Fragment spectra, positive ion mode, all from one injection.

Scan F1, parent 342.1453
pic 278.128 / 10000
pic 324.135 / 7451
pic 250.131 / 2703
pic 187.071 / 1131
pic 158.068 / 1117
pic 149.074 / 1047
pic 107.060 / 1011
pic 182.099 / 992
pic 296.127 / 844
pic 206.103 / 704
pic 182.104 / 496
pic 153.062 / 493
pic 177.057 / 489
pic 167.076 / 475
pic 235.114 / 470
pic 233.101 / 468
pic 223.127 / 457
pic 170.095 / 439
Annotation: Mass differences fit H2O to 324.135. Low-mass fragments fit 107.060 C6H7N2+. Observed at 774 s.

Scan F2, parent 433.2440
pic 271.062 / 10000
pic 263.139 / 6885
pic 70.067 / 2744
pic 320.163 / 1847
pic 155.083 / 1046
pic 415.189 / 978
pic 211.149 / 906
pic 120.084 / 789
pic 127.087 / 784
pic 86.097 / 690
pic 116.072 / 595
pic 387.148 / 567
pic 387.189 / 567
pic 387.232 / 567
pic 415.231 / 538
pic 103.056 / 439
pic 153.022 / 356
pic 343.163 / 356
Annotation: The ion is C22H33N4O5+. A better scan would help confirm this. Observed at 773 s.

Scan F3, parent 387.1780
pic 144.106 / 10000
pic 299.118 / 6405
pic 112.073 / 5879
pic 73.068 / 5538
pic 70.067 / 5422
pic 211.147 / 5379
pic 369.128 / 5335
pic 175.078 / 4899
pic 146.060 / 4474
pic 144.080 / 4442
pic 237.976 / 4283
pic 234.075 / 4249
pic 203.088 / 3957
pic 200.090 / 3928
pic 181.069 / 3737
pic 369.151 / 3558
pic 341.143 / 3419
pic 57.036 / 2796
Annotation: Mass differences fit C6H8O6 to 211.147. Observed at 775 s.

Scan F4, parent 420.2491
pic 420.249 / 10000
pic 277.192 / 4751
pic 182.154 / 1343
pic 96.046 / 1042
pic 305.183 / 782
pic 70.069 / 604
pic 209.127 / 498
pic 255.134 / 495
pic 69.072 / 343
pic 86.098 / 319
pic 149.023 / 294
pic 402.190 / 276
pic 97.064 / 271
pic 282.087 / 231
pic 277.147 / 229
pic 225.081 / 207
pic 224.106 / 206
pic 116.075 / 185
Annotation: C22H34N3O5+; most likely C22H33N3O5 as [M+H]+. No structure assigned. Estimated probability 0.71. Observed at 771 s.
Peak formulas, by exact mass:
  m/z 86.098 C5H12N+
  m/z 97.064 C6H9O+
  m/z 149.023 C8H5O3+
  m/z 182.154 C11H20NO+
  m/z 224.106 C15H14NO+
  m/z 255.134 C12H19N2O4+
  m/z 277.192 C16H25N2O2+
  m/z 420.249 precursor

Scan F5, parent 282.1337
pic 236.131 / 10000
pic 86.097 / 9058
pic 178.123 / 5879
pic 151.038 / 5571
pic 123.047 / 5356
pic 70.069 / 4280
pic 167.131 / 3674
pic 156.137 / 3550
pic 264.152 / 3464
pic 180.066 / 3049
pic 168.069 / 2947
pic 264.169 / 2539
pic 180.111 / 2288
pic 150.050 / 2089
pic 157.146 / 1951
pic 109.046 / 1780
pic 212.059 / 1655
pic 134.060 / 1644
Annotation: C14H20NO5+; most likely C14H19NO5 as [M+H]+. No structure assigned. Observed at 771 s.

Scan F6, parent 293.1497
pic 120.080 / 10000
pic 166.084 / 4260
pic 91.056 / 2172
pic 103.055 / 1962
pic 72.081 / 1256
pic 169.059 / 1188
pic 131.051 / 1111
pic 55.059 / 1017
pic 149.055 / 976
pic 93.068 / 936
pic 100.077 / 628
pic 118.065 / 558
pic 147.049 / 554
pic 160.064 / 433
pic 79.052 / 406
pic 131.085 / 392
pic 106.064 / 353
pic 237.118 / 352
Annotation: Low-mass fragments fit 118.065 C8H8N+, 103.055 C8H7+, 100.077 C5H10NO+, 72.081 C4H10N+. Observed at 770 s.

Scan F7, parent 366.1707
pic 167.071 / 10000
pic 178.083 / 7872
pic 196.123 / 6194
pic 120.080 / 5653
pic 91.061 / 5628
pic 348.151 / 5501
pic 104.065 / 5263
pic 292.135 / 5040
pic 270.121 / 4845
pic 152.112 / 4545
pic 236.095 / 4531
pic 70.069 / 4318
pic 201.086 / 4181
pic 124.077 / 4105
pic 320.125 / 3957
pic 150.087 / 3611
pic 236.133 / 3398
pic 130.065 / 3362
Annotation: Low-mass fragments fit 130.065 C9H8N+. Observed at 770 s.

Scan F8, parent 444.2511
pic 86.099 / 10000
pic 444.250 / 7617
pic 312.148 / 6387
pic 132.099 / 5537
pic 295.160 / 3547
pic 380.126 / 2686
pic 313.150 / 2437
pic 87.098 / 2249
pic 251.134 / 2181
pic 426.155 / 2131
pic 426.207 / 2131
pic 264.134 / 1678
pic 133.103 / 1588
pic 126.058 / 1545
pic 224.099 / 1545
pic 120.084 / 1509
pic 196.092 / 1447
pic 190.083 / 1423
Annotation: Best ion formula, uncertain: C24H34N3O5+. This ion alone may not settle the call. Observed at 770 s.

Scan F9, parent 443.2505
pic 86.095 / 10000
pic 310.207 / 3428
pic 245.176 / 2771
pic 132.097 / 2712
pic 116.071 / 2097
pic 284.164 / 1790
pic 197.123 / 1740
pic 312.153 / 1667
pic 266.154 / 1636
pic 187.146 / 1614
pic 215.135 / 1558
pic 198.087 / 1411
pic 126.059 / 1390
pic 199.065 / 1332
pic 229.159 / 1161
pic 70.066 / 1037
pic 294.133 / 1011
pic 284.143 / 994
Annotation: Low-mass fragments fit 116.071 C5H10NO2+, 86.095 C5H12N+, 70.066 C4H8N+. Observed at 771 s.

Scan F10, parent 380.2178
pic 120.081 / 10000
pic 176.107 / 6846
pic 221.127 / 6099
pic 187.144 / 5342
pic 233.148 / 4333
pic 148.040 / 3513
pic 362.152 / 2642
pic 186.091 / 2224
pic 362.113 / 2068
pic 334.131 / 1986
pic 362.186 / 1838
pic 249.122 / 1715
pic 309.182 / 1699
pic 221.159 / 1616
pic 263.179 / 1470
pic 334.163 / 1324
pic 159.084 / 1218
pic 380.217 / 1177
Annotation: Best ion formula, uncertain: C19H30N3O5+. Estimated probability 0.78. Observed at 768 s.
Peak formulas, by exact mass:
  m/z 120.081 C8H10N+
  m/z 148.040 C8H6NO2+
  m/z 176.107 C11H14NO+
  m/z 186.091 C12H12NO+
  m/z 187.144 C9H19N2O2+
  m/z 309.182 C16H25N2O4+ (loss of C3H5NO)
  m/z 362.186 C19H26N2O5+•
  m/z 380.217 precursor

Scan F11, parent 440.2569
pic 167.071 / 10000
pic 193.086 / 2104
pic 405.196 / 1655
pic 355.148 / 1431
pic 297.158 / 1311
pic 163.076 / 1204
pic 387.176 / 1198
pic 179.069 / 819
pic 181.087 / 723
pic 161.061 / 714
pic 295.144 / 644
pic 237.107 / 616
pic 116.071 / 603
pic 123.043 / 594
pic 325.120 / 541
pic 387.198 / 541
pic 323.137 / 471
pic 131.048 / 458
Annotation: C21H35N4O6+; most likely C21H34N4O6 as [M+H]+. No structure assigned. The selected precursor is its M+1 isotope peak. Estimated probability 0.78. Observed at 774 s.

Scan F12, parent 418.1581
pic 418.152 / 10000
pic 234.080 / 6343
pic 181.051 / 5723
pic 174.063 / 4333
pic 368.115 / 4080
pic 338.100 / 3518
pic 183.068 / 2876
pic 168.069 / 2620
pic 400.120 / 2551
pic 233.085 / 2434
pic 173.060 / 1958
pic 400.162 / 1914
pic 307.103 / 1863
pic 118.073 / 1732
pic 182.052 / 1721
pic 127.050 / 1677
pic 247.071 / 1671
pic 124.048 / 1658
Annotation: The ion is C22H25O8+. The selected precursor is its M+1 isotope peak. Observed at 774 s.

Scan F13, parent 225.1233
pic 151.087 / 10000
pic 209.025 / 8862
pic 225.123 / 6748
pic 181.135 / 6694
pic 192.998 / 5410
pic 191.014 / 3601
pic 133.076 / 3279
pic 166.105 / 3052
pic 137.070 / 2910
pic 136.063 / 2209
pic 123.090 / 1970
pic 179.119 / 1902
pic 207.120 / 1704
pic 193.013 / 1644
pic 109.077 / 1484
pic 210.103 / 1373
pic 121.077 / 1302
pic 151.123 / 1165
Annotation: C11H17N2O3+; most likely C11H16N2O3 as [M+H]+. No structure assigned. Observed at 768 s.

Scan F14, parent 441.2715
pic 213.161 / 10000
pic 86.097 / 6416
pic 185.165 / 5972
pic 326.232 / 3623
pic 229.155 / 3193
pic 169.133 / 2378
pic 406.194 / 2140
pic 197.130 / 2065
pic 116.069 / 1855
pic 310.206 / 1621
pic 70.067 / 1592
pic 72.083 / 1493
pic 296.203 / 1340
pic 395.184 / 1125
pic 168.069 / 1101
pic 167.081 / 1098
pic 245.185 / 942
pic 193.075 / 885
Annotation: Low-mass fragments fit 86.097 C5H12N+. Observed at 772 s.

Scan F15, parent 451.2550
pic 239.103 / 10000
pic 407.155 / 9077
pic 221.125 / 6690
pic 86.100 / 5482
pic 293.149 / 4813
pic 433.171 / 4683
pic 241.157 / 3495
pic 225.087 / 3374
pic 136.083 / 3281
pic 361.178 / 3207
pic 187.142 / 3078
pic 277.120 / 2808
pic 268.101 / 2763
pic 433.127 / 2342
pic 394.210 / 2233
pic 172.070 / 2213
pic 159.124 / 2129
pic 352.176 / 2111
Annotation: Best ion formula, uncertain: C20H36N4NaO6+. This ion alone may not settle the call. Estimated probability 0.57. Observed at 770 s.
Peak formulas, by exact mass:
  m/z 159.124 C6H15N4O+
  m/z 172.070 C4H11N3NaO3+
  m/z 394.210 C18H31N2NaO6+•

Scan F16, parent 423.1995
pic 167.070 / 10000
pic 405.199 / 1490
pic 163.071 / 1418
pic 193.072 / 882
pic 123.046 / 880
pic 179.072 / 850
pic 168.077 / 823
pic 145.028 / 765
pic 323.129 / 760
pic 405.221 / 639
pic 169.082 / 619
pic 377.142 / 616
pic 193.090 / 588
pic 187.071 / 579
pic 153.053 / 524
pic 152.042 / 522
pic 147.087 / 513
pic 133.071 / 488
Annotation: Best ion formula, uncertain: C22H31O8+. Estimated probability 0.57. Observed at 775 s.
Structure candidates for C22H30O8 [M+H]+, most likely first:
  0.38 5,5'-Dimethoxysecoisolariciresinol, COc1cc(CC(CO)C(CO)Cc2cc(OC)c(O)c(OC)c2)cc(OC)c1O
  0.62 something else
Peak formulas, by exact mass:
  m/z 145.028 C9H5O2+
  m/z 167.070 C9H11O3+
  m/z 179.072 C10H11O3+
  m/z 193.072 C7H13O6+
  m/z 323.129 C20H19O4+

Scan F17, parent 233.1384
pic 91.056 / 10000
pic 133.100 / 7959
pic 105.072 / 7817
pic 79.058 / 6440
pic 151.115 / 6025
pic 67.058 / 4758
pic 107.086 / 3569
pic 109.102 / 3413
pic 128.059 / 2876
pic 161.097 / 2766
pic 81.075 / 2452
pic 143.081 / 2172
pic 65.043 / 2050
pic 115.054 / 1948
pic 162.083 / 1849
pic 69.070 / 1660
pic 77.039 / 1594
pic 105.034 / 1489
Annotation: Low-mass fragments fit 109.102 C8H13+, 69.070 C5H9+. Observed at 772 s.

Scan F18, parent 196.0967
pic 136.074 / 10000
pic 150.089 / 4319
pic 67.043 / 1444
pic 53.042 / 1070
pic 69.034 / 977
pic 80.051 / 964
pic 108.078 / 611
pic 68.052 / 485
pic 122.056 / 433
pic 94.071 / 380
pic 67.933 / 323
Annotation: Low-mass fragments fit 80.051 C5H6N+, 69.034 C4H5O+. Observed at 775 s.

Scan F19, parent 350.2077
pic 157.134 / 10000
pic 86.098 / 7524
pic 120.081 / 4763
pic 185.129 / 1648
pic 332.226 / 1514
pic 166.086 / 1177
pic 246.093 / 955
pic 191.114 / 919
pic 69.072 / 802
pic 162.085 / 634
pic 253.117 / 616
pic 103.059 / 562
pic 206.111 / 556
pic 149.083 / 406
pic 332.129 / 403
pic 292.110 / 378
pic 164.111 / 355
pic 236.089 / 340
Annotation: Tentatively Ala-Leu-Phe, CC(C)CC(NC(=O)C(C)N)C(=O)NC(Cc1ccccc1)C(=O)O or a related isomer (C18H27N3O4, [M+H]+). Class: Polypeptides. Estimated probability 0.52. Observed at 770 s.
Structure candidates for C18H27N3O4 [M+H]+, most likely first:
  0.40 Ala-Leu-Phe, CC(C)CC(NC(=O)C(C)N)C(=O)NC(Cc1ccccc1)C(=O)O
  0.04 Ala-Ile-Phe, CCC(C)C(NC(=O)C(C)N)C(=O)NC(Cc1ccccc1)C(=O)O
  0.03 Ala-Phe-Leu, CC(C)CC(NC(=O)C(Cc1ccccc1)NC(=O)C(C)N)C(=O)O
  0.53 something else
Peak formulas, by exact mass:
  m/z 86.098 C5H12N+
  m/z 120.081 C8H10N+
  m/z 157.134 C8H17N2O+
  m/z 166.086 C9H12NO2+
  m/z 185.129 C9H17N2O2+
  m/z 253.117 C12H17N2O4+ (loss of C6H11N)

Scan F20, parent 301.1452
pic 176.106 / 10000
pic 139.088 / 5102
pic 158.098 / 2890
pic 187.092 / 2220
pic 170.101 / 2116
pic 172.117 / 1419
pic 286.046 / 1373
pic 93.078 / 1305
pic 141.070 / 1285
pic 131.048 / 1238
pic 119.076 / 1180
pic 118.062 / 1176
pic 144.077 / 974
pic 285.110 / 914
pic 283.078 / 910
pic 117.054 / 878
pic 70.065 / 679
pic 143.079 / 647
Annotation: Low-mass fragments fit 158.098 C11H12N+, 141.070 C11H9+, 117.054 C5H9O3+, 70.065 C4H8N+. Observed at 772 s.

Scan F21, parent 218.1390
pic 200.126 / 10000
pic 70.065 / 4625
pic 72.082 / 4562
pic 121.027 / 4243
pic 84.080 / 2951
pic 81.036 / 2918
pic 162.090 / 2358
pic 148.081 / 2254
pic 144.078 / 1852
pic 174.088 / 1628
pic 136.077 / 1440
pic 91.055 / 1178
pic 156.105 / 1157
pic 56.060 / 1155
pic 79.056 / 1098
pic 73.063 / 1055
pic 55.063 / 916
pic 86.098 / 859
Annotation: Best ion formula, uncertain: C10H20NO4+. Observed at 775 s.

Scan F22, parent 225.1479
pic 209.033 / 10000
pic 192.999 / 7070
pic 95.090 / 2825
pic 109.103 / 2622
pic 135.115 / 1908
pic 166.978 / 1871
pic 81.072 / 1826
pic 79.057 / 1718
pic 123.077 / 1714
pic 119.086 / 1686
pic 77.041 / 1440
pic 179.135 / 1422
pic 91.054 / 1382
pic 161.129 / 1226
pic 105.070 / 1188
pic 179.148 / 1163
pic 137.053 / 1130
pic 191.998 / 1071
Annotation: The ion is C13H21O3+. Some main peaks are unassigned, so the spectrum may be mixed. Observed at 775 s.

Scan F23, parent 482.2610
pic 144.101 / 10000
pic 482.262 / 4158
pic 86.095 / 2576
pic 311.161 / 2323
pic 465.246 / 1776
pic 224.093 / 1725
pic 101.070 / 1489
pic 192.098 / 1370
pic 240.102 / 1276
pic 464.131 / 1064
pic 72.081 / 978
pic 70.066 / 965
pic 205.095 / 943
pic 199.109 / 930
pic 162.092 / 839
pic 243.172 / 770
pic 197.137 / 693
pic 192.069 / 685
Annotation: Low-mass fragments fit 101.070 C4H9N2O+, 86.095 C5H12N+, 72.081 C4H10N+, 70.066 C4H8N+. Observed at 770 s.

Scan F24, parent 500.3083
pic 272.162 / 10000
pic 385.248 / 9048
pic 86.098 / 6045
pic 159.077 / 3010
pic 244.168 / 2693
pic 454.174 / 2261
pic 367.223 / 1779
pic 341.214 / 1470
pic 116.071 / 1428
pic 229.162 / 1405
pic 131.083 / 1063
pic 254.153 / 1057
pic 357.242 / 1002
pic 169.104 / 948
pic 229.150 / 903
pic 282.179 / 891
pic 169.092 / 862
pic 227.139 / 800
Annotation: Low-mass fragments fit 116.071 C5H10NO2+, 86.098 C5H12N+. Observed at 768 s.

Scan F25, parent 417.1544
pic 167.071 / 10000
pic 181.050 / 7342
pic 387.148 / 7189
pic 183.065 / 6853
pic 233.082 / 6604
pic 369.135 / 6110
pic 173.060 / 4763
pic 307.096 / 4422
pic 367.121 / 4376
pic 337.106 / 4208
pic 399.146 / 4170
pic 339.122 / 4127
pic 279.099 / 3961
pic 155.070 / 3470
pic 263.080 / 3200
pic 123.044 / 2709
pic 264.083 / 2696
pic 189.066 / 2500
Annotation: Mass differences fit H2O to 399.146. Formula candidates: C20H22FN4O5+ 0.69; C23H21N4O4+ 0.12. If right, neutral C20H21FN4O5, [M+H]+. Under C20H22FN4O5+: fragment formulas: 399.146 C20H20FN4O4+, 387.148 C19H20FN4O4+, 369.135 C19H18FN4O3+, 367.121 C19H16FN4O3+, 279.099 C13H15N2O5+, 264.083 C17H11FNO+, 183.065 C9H11O4+, 155.070 C8H11O3+, 123.044 C7H7O2+. Observed at 773 s.

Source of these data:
Source given for the study: vinegar
MS platform: Agilent 5977B,  TripleTOF5600
Run details: material: commercial vinegar
Title: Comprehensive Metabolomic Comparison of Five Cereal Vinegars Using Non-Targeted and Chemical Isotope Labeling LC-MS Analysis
